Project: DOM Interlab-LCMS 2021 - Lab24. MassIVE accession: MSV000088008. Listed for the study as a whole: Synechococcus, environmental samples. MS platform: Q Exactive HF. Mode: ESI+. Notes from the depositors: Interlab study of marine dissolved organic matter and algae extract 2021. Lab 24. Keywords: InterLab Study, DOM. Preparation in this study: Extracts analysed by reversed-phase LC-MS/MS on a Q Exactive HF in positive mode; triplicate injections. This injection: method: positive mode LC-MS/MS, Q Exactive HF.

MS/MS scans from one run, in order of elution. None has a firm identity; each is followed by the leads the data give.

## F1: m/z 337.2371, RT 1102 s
95.0855:41[C7H11+] 107.0857:45[C8H11+] 121.1014:41[C9H13+] 131.0855:45[C10H11+] 145.1013:47[C11H13+ loss of C9H20O4] 161.0962:59[C11H13O+ loss of C9H20O3] 171.1171:37[C13H15+ loss of C7H18O4] 173.1326:38[C13H17+ loss of C7H16O4] 199.1118:39 217.1227:55 231.1384:39 245.1176:41 245.1541:38 259.1333:47 259.1695:53[C17H23O2+ loss of C3H10O2] 273.1850:100[C18H25O2+ loss of C2H8O2] 277.1432:39 277.1804:38[C17H25O3+ loss of C3H8O] 287.1643:99 305.1375:60 305.1743:81 319.1899:49
Likely formula C20H32O4 ([M+H]+, ion C20H33O4+). Confidence 0.78.

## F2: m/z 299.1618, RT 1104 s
55.0545:16[C4H7+] 57.0702:37[C4H9+] 83.0856:22[C6H11+] 93.0700:12[C7H9+] 101.0962:42[C6H13O+ loss of C6H15O5P] 119.0856:10[C9H11+ loss of C3H17O6P] 143.0106:10[C2H8O5P+ loss of C10H20O] 161.0963:9[C11H13O+ loss of CH15O5P] 161.1324:9[C12H17+ loss of H11O6P] 179.1068:9[C11H15O2+ loss of CH13O4P] 189.1277:13 199.0732:100[C6H16O5P+ loss of C6H12O] 207.1018:13 207.1380:10 221.1538:11 223.1331:10 239.1064:10 239.1435:11 249.1488:18 267.1598:15 281.1541:11 299.1632:86[precursor]
Likely Bis(2-butoxyethyl) hydrogen phosphate, CCCCOCCOP(=O)(O)OCCOCCCC or a close isomer (C12H27O6P, [M+H]+). Likely class: Organic phosphoric acids and derivatives. Confidence 0.81.
Chance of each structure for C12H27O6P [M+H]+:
0.37 Bis(2-butoxyethyl) hydrogen phosphate, CCCCOCCOP(=O)(O)OCCOCCCC
0.03 bis[2-(2-methylpropoxy)ethyl] hydrogen phosphate, CC(C)COCCOP(=O)(O)OCCOCC(C)C
0.60 something else

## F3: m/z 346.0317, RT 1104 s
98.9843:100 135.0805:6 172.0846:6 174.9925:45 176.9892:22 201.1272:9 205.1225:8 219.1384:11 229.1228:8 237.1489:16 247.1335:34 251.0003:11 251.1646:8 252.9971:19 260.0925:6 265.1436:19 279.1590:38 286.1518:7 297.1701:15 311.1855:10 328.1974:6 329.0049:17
Losses from the precursor: NH3 to 329.0049. Small ions: 135.0805 C9H11O+.

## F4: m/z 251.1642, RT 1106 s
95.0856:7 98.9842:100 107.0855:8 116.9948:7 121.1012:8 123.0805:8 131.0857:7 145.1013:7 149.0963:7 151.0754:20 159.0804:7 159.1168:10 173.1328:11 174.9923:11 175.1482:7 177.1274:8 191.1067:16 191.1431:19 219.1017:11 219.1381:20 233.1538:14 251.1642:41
Likely formula C15H22O3 ([M+H]+, ion C15H23O3+).

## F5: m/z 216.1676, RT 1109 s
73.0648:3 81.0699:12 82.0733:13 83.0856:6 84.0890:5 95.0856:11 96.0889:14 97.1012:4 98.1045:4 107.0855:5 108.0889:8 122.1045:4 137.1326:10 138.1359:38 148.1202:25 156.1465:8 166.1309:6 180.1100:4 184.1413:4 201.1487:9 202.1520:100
The ion is C12H23O3+. What was isolated is the M+1 isotope of that ion.

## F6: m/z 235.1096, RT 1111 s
79.0543:10[C6H7+ loss of C5H13ClO3] 81.0700:21[C6H9+ loss of C5H11ClO3] 83.0857:12[C6H11+ loss of C5H9ClO3] 93.0701:25[C7H9+ loss of C4H11ClO3] 95.0857:11[C7H11+ loss of C4H9ClO3] 107.0857:10[C8H11+ loss of C3H9ClO3] 113.0234:25 115.0311:23[C6H8Cl+ loss of C5H12O3] 121.1013:52[C9H13+ loss of C2H7ClO3] 123.1170:31[C9H15+ loss of C2H5ClO3] 125.0963:8[C8H13O+ loss of C3H7ClO2] 126.0996:13 131.0857:12[C10H11+ loss of CH9ClO3] 157.0781:43[C9H14Cl+ loss of C2H6O3] 161.0964:13 167.0623:8[C10H12Cl+ loss of CH8O3] 175.1120:17 203.0835:19[C10H16ClO2+ loss of CH4O] 203.1069:18 204.1315:54 217.1225:10 221.0942:100[C10H18ClO3+ loss of CH2]
Ion formula probably C11H20ClO3+. Confidence 0.53.
Chance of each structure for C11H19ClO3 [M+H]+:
0.06 methyl 10-chloro-9-oxodecanoate, COC(=O)CCCCCCCC(=O)CCl
0.06 methyl 10-chloro-10-oxodecanoate, COC(=O)CCCCCCCCC(=O)Cl
0.88 something else

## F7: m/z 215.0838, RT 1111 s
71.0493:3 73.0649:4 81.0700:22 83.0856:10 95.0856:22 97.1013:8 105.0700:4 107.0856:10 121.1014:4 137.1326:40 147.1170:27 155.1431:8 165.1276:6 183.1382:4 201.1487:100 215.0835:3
Small ions: 147.1170 C11H15+, 107.0856 C8H11+, 97.1013 C7H13+, 95.0856 C7H11+, 83.0856 C6H11+, 81.0700 C6H9+.

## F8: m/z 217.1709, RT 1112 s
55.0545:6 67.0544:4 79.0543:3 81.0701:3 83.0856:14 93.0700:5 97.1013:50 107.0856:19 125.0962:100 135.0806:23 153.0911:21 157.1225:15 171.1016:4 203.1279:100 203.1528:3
Small ions: 107.0856 C8H11+, 97.1013 C7H13+, 93.0700 C7H9+, 83.0856 C6H11+, 55.0545 C4H7+.
